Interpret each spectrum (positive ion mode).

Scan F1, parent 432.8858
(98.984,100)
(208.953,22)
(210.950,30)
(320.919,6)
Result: Reads as inorganic or metal-containing ion. Retention 89.2 min.

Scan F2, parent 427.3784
(101.060,56) "C5H9O2+"
(109.101,5) "C8H13+"
(111.044,100) "C6H7O2+"
(129.055,68) "C6H9O3+"
(147.065,7) "C6H11O4+"
(185.117,9) "C10H17O3+"
(203.127,5) "C10H19O4+"
(234.113,6)
(246.960,5)
(269.211,7) "C16H29O3+ loss of C10H22O"
(295.151,5)
(300.953,6)
(312.922,15)
Result: Ion C26H51O4+, likely [M+H]+ of C26H50O4; structure open. Class: Fatty Acyls. Retention 89.8 min.
Structure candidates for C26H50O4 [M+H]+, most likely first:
bis(8-methylnonyl) hexanedioate, CC(C)CCCCCCCOC(=O)CCCCC(=O)OCCCCCCCC(C)C: 0.21
didecyl hexanedioate, CCCCCCCCCCOC(=O)CCCCC(=O)OCCCCCCCCCC: 0.08
bis(5-methyl-2-propan-2-ylhexyl) hexanedioate, CC(C)CCC(COC(=O)CCCCC(=O)OCC(CCC(C)C)C(C)C)C(C)C: 0.03
something else: 0.68

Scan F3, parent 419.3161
(109.102,5) "C8H13+"
(123.116,6)
(135.080,25) "C9H11O+"
(149.023,100) "C8H5O3+"
(207.969,7)
(250.131,5)
(256.836,5)
(275.973,8)
(350.702,5)
(359.044,7)
(360.839,45)
(361.391,5)
(410.471,6)
Result: Ion C26H43O4+, likely [M+H]+ of C26H42O4; structure open. Retention 90.0 min.
Structure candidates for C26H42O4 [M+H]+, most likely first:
Diisononyl phthalate, CC(C)CCCCCCOC(=O)c1ccccc1C(=O)OCCCCCCC(C)C: 0.30
Octyl decyl phthalate, CCCCCCCCCCOC(=O)c1ccccc1C(=O)OCCCCCCCC: 0.04
something else: 0.66

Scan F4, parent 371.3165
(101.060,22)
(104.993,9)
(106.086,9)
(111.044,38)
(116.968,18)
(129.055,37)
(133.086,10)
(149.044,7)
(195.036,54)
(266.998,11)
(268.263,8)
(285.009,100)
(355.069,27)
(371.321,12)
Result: Composition C22H43O4+; not identified further. Much of the strong signal is not assigned to this ion. Retention 89.3 min.

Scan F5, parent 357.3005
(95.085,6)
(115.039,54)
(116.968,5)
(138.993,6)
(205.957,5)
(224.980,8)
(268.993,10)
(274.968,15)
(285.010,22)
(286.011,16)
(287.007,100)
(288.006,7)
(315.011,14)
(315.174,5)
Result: Ion C21H41O4+, likely [M+H]+ of C21H40O4; structure open. Much of the strong signal is not assigned to this ion. Retention 89.5 min.

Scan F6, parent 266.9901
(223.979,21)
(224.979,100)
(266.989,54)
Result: Reads as inorganic or metal-containing ion. Retention 89.6 min.

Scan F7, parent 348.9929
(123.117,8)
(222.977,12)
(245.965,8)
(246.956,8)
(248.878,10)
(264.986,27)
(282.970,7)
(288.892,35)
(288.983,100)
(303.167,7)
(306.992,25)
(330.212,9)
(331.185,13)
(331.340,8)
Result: Reads as inorganic or metal-containing ion. Retention 90.1 min.

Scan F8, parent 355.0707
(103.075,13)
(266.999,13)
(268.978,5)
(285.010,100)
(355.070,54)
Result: Reads as siloxane background ion. Retention 89.6 min.

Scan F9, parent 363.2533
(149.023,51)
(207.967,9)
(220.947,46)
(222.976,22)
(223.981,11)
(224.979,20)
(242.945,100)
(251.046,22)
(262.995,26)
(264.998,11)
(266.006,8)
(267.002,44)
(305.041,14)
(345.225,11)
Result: Tentative composition C22H35O4+. Much of the strong signal is not assigned to this ion. Retention 89.2 min.

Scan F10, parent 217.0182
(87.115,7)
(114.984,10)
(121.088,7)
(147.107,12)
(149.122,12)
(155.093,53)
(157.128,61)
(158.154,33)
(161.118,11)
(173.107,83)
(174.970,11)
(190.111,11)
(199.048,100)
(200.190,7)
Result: Unknown. Retention 89.2 min.

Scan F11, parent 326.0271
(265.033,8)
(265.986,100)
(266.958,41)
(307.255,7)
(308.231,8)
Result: Reads as inorganic or metal-containing ion. A better scan would help confirm this. Retention 89.4 min.

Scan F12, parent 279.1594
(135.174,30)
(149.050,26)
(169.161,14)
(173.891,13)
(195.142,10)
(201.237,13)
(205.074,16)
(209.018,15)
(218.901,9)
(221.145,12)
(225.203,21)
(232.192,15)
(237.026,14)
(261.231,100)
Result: Composition C16H23O4+; not identified further. A better scan would help confirm this. Retention 89.4 min.

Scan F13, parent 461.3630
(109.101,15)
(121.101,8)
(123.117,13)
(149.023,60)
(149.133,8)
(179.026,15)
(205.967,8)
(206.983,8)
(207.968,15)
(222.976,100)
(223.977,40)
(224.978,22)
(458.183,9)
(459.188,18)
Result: Tentative composition C29H49O4+. The call may need more than this one scan. Retention 89.9 min.

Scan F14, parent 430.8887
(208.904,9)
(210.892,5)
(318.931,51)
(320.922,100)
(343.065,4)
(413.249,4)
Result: Candidate ion formulas, none certain: C8H9BrNaO12S+ (55% of fragment height). Top candidate: [M+Na]+ of C8H9BrO12S. Assuming C8H9BrNaO12S+: fragments: 320.922 C7H7BrNaO8+, 318.931 C6H8BrO10+. Retention 89.9 min.

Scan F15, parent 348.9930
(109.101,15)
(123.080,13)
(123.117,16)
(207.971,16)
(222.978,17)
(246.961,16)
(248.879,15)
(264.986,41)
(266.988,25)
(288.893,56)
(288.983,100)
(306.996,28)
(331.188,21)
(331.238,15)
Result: Reads as inorganic or metal-containing ion. Retention 89.0 min.

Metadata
Species: Homo sapiens
Instrument: LTQ Orbitrap Velos
Material: cultured lung cells, lipid extract
Strain: Calu-3
Time: 24 h
Treatment: pandemic H1N1 influenza virus (Cal04)
Extract: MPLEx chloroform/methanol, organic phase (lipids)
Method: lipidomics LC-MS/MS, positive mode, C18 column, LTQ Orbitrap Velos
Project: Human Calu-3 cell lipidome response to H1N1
Tags: omics, lipidomics, H7N9
MassIVE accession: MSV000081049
